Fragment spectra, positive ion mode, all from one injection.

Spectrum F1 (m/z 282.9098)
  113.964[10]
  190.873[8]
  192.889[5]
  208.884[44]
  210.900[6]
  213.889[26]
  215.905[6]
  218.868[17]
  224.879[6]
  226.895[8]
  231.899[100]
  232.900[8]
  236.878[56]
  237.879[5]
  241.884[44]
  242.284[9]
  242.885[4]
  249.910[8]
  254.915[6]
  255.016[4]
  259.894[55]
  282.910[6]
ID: Reads as inorganic or metal-containing ion. Observed at 5.9 min.

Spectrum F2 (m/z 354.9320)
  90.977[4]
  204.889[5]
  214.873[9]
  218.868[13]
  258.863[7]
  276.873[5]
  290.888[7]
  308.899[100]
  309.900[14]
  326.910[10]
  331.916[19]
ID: Reads as inorganic or metal-containing ion. Observed at 5.9 min.

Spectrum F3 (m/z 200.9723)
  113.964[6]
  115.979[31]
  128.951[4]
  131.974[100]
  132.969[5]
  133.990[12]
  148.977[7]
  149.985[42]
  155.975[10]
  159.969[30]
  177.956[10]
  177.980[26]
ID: Reads as inorganic or metal-containing ion. Observed at 5.9 min.

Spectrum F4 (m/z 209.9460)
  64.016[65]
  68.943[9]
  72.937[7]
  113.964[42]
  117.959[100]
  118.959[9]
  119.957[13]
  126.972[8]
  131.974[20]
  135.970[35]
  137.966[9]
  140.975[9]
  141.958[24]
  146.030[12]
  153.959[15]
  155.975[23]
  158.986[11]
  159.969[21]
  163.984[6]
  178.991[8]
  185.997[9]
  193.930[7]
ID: Reads as inorganic or metal-containing ion. Observed at 5.9 min.

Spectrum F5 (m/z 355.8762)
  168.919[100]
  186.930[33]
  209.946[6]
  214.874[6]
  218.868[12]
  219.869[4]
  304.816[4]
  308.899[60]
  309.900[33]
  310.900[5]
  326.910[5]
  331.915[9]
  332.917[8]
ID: Reads as inorganic or metal-containing ion. Observed at 6.0 min.

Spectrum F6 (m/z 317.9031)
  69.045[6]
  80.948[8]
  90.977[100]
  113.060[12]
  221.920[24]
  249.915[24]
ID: Reads as inorganic or metal-containing ion. Observed at 5.9 min.

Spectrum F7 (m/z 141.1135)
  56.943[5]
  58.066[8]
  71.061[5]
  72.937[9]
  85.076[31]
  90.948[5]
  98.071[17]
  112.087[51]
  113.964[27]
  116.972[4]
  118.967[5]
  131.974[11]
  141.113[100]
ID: [M+H]+ of C6H12N4; a weak lead is 1,3,5,7-tetrazatricyclo[5.1.1.13,5]decane, C1N2CN1CN1CN(C1)C2 or something close to it. Observed at 5.9 min.
Peaks: 141.113 C6H13N4+ precursor; 112.087 C5H10N3+ (loss of CH3N); 98.071 C4H8N3+ (loss of C2H5N); 85.076 C4H9N2+ (loss of C2H4N2); 71.061 C3H7N2+ (loss of C3H6N2); 58.066 C3H8N+ (loss of C3H5N3)
Candidates for C6H12N4 [M+H]+, with the chance of each: Methenamine, C1N2CN3CN1CN(C2)C3: 0.30; 1,3,5,7-tetrazatricyclo[5.1.1.13,5]decane, C1N2CN1CN1CN(C1)C2: 0.08; other: 0.62

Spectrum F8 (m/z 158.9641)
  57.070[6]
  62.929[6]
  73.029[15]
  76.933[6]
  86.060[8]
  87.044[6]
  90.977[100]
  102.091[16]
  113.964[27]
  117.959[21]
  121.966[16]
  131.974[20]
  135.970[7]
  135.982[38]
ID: No annotation. Observed at 5.9 min.

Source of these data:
Mass spectrometer: Q Exactive
Sample metadata: run type: blank
Project: SEED - Fpr1
